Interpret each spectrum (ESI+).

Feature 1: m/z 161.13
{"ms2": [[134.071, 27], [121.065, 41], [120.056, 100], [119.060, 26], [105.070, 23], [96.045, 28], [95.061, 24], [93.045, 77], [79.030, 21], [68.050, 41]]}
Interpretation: Unknown. RT = 0.8 min

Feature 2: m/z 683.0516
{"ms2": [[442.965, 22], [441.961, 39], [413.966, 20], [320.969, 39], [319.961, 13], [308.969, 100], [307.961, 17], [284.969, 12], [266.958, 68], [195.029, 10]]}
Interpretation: Reads as inorganic or metal-containing ion. (p = 0.80). RT = 0.8 min

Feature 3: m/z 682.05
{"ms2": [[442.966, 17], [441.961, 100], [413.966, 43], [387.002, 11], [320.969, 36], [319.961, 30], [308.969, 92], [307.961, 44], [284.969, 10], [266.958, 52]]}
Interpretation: Reads as inorganic or metal-containing ion. (p = 0.80). RT = 0.8 min

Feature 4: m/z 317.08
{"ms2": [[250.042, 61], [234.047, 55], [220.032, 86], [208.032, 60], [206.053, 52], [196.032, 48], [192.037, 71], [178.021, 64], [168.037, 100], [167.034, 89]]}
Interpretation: No annotation. RT = 0.9 min

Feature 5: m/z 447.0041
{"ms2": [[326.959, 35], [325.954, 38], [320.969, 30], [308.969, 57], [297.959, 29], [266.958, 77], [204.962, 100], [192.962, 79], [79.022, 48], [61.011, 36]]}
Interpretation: Reads as inorganic or metal-containing ion. (p = 0.80). RT = 0.9 min

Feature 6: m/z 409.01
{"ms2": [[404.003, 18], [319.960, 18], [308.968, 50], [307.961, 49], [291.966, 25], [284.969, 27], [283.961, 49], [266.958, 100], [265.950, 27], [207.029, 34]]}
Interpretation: Reads as inorganic or metal-containing ion. (p = 0.65). RT = 0.9 min

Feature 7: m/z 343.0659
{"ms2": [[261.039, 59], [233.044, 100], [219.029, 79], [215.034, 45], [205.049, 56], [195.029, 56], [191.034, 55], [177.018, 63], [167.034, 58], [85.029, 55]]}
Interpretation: By mass alone: 85.029 C4H5O2+. RT = 1.1 min

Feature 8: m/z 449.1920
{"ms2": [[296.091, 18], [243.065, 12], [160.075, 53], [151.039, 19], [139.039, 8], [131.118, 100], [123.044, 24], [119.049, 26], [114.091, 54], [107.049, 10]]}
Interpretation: By mass alone: 131.118 C6H15N2O+, 123.044 C7H7O2+, 114.091 C6H12NO+, 107.049 C7H7O+. RT = 1.1 min

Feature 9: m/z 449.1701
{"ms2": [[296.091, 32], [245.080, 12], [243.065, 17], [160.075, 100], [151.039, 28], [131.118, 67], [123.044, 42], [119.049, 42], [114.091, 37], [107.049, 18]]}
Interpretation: By mass alone: 131.118 C6H15N2O+, 123.044 C7H7O2+, 114.091 C6H12NO+, 107.049 C7H7O+. RT = 1.1 min

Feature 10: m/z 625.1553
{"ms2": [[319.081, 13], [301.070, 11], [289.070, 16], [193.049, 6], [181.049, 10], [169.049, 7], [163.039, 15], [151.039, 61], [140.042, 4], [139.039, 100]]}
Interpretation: By mass alone: 139.039 C7H7O3+. RT = 1.2 min

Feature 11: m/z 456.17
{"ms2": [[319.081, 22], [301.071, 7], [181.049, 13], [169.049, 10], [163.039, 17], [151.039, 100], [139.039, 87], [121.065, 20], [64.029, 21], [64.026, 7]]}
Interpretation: By mass alone: 139.039 C7H7O3+, 121.065 C8H9O+. RT = 1.3 min

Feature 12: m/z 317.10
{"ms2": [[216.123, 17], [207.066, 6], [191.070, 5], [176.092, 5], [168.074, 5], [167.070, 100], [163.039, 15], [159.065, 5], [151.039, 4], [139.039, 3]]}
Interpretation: No annotation. RT = 1.3 min

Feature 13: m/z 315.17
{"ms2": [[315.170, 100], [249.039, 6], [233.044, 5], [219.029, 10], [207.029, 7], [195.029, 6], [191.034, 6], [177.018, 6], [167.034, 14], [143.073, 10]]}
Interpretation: Unassigned. RT = 1.3 min

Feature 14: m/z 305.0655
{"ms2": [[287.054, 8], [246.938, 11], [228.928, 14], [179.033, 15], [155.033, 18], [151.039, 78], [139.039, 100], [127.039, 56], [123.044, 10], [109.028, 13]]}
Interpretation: By mass alone: 127.039 C6H7O3+, 123.044 C7H7O2+, 109.028 C6H5O2+. RT = 1.5 min

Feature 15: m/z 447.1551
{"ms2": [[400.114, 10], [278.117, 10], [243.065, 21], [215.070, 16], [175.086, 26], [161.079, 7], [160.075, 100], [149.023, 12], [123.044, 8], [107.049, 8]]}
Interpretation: By mass alone: 123.044 C7H7O2+, 107.049 C7H7O+. RT = 1.6 min

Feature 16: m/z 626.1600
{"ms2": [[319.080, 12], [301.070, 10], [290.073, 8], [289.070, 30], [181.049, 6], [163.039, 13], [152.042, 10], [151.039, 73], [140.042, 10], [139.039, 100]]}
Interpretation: Tentative composition C31H29O14+. What was isolated is the M+1 isotope of that ion. (p = 0.88). RT = 1.8 min

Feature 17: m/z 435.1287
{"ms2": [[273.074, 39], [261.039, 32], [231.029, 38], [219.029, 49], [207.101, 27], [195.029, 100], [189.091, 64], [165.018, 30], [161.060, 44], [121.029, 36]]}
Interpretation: Not annotated. RT = 1.9 min

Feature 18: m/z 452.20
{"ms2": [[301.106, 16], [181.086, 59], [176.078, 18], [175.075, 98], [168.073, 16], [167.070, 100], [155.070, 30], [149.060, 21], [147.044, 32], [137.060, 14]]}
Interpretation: Ion C23H31O9+, likely [M+H]+ of C23H30O9; structure open. What was isolated is the M+1 isotope of that ion. (p = 0.82). RT = 2.0 min

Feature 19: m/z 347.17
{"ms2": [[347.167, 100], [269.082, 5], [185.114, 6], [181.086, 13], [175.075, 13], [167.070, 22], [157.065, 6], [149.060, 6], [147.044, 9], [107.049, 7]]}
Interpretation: By mass alone: 107.049 C7H7O+. RT = 2.0 min

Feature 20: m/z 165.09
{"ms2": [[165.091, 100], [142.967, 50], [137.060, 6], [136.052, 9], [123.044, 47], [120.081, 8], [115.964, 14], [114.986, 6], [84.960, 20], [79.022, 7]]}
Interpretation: By mass alone: 123.044 C7H7O2+, 120.081 C8H10N+. Often a marker: 120.081 (phenylalanine immonium); isomers are possible. RT = 2.0 min

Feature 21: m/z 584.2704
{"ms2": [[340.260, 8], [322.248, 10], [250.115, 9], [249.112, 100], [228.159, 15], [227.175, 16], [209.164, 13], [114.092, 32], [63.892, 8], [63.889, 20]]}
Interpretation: By mass alone: 114.092 C6H12NO+. RT = 2.1 min

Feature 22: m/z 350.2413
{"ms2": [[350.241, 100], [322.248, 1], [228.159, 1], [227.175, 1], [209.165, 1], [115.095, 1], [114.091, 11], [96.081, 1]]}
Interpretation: By mass alone: 114.091 C6H12NO+, 96.081 C6H10N+. RT = 2.2 min

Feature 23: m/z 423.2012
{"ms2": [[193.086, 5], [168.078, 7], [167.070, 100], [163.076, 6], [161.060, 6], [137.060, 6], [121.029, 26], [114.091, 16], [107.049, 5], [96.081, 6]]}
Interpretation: By mass alone: 114.091 C6H12NO+, 107.049 C7H7O+, 96.081 C6H10N+. RT = 2.2 min

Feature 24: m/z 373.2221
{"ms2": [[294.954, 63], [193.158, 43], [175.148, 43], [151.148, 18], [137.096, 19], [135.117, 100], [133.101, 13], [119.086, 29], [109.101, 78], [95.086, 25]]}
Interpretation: By mass alone: 151.148 C11H19+, 135.117 C10H15+, 133.101 C10H13+, 119.086 C9H11+, 109.101 C8H13+, 95.086 C7H11+. RT = 2.3 min

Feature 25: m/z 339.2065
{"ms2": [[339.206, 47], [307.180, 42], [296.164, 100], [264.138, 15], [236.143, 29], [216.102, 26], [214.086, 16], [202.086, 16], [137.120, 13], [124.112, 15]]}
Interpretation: By mass alone: 124.112 C8H14N+. RT = 2.4 min

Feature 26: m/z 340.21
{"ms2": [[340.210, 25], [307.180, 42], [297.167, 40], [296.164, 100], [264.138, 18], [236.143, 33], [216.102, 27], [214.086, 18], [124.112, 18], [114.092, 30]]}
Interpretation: Tentative composition C21H27N2O2+. What was isolated is the M+1 isotope of that ion. (p = 0.88). RT = 2.5 min

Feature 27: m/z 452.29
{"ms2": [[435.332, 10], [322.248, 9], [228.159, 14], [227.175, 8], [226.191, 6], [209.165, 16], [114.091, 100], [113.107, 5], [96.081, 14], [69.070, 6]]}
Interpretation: By mass alone: 114.091 C6H12NO+, 113.107 C6H13N2+, 96.081 C6H10N+, 69.070 C5H9+. RT = 2.5 min

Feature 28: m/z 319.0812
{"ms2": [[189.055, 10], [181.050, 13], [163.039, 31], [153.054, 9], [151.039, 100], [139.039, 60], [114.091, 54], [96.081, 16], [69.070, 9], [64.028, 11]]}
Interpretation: By mass alone: 114.091 C6H12NO+, 96.081 C6H10N+, 69.070 C5H9+. RT = 2.5 min

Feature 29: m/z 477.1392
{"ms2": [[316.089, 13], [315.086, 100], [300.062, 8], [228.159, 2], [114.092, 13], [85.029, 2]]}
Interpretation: By mass alone: 114.092 C6H12NO+. RT = 2.6 min

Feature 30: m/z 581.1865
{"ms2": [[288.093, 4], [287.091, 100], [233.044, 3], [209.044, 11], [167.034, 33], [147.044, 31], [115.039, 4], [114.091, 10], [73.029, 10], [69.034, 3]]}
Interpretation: By mass alone: 114.091 C6H12NO+, 73.029 C3H5O2+. RT = 2.7 min

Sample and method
Species: Euphorbiaceae
Mass spectrometer: Q-Exactive Plus
Preparation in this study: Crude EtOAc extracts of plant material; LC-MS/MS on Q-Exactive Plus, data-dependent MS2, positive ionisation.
Material: plant crude extract
Setting: New Caledonia
Method: Q-Exactive Plus, ddMS2, positive mode
Extract: ethyl acetate
Data set: New Caledonian Euphorbiaceae part2
